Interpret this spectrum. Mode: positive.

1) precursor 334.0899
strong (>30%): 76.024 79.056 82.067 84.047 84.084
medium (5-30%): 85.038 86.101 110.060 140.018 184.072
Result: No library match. No formula scored well. By mass alone: 85.038 C3H5N2O+, 82.067 C5H8N+. RT 126 s.

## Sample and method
Organism: Mus musculus
MS platform: maXis
Study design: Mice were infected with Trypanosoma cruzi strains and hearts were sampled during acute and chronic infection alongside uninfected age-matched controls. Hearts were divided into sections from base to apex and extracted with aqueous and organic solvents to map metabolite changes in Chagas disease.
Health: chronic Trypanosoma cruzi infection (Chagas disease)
Material: heart tissue
Dataset: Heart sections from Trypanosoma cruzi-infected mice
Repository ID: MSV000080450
